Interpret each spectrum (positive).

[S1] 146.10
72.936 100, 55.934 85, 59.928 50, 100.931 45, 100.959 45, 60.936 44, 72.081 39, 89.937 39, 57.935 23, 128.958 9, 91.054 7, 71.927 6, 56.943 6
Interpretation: Likely inorganic or metal-containing ion. Estimated probability 0.80. tR 5.2 min.

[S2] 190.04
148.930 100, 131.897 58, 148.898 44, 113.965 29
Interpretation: Likely inorganic or metal-containing ion. A better scan would help confirm this. Estimated probability 0.78. tR 5.2 min.

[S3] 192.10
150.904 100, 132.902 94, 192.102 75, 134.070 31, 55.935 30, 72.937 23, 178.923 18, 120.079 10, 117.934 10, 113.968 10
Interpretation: Likely inorganic or metal-containing ion. Estimated probability 0.80. tR 5.2 min.

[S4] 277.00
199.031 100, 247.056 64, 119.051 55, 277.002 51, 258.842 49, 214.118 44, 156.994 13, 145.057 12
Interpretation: Likely inorganic or metal-containing ion. A better scan would help confirm this. Estimated probability 0.78. tR 5.3 min.

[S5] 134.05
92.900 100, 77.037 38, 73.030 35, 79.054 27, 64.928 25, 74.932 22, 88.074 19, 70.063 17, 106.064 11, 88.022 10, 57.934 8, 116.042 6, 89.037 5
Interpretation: Likely inorganic or metal-containing ion. A better scan would help confirm this. Estimated probability 0.78. tR 5.2 min.

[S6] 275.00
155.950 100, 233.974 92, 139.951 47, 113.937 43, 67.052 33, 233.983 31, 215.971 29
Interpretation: Likely inorganic or metal-containing ion. A better scan would help confirm this. Estimated probability 0.78. tR 5.2 min.

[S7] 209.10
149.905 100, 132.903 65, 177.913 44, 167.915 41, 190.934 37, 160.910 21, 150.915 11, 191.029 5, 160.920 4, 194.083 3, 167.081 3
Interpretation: Likely inorganic or metal-containing ion. Estimated probability 0.80. tR 5.3 min.

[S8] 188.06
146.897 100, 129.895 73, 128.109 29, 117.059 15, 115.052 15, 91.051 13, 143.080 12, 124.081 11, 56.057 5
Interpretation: Likely inorganic or metal-containing ion. A better scan would help confirm this. Estimated probability 0.78. tR 5.2 min.

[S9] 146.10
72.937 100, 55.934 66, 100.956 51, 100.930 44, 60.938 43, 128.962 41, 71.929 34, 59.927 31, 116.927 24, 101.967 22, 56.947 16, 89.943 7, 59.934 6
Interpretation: Likely inorganic or metal-containing ion. Estimated probability 0.80. tR 5.2 min.

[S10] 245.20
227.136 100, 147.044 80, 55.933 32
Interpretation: Likely inorganic or metal-containing ion. A better scan would help confirm this. Estimated probability 0.78. tR 5.3 min.

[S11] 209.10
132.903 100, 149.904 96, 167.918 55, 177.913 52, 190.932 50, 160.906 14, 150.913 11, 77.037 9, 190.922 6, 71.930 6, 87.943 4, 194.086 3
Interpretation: Likely inorganic or metal-containing ion. Estimated probability 0.80. tR 5.2 min.

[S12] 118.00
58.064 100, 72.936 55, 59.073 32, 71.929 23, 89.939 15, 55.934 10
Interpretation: Likely inorganic or metal-containing ion. Estimated probability 0.80. tR 5.2 min.

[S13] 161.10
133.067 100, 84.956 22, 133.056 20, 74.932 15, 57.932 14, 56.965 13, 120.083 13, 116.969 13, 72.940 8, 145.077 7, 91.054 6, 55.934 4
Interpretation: Likely inorganic or metal-containing ion. A better scan would help confirm this. Estimated probability 0.78. tR 5.2 min.

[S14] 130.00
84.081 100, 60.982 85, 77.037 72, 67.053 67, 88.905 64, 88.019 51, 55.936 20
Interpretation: Likely inorganic or metal-containing ion. A better scan would help confirm this. Estimated probability 0.78. tR 5.2 min.

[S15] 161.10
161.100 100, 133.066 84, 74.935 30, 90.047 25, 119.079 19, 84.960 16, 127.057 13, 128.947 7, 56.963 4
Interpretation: Likely inorganic or metal-containing ion. A better scan would help confirm this. Estimated probability 0.78. tR 5.2 min.

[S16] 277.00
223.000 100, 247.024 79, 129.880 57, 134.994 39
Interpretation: Likely inorganic or metal-containing ion. A better scan would help confirm this. Estimated probability 0.78. tR 5.2 min.

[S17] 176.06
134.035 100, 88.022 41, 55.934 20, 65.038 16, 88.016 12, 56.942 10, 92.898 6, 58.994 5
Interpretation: Likely inorganic or metal-containing ion. A better scan would help confirm this. Estimated probability 0.78. tR 5.2 min.

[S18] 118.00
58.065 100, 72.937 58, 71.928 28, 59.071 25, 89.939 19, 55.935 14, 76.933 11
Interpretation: Likely inorganic or metal-containing ion. Estimated probability 0.80. tR 5.2 min.

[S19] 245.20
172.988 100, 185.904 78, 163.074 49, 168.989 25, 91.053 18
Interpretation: Likely inorganic or metal-containing ion. A better scan would help confirm this. Estimated probability 0.78. tR 5.2 min.

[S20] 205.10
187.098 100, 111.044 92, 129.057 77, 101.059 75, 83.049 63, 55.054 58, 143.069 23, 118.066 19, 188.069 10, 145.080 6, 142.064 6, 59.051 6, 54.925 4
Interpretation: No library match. No formula scored well. Fragments with one fitting formula: 83.049 C5H7O+, 55.054 C4H7+. tR 5.3 min.

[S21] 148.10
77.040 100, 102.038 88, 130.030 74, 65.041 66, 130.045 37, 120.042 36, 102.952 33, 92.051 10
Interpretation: Likely inorganic or metal-containing ion. A better scan would help confirm this. Estimated probability 0.78. tR 5.2 min.

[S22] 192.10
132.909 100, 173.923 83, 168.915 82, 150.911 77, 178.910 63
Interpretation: Likely inorganic or metal-containing ion. A better scan would help confirm this. Estimated probability 0.78. The spectrum may be mixed. tR 5.2 min.

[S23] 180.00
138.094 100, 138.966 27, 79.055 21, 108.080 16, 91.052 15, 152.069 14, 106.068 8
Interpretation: Likely inorganic or metal-containing ion. A better scan would help confirm this. Estimated probability 0.78. tR 5.2 min.

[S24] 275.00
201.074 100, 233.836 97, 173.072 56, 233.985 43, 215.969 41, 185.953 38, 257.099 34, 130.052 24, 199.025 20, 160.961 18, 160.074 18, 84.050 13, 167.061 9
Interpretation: Likely inorganic or metal-containing ion. A better scan would help confirm this. Estimated probability 0.78. tR 5.3 min.

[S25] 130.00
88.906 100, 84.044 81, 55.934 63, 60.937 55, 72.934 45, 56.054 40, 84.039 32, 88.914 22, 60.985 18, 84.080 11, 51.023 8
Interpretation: Likely inorganic or metal-containing ion. A better scan would help confirm this. Estimated probability 0.78. tR 5.3 min.

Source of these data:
Source: Mus musculus
Mass spectrometer: ABI Sciex 5600 TripleTOF
Preparation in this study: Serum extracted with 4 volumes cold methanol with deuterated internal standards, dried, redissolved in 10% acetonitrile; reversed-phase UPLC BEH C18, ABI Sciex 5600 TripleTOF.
Material: serum
Treatment: none (chow diet)
Genotype: wild type
Sample: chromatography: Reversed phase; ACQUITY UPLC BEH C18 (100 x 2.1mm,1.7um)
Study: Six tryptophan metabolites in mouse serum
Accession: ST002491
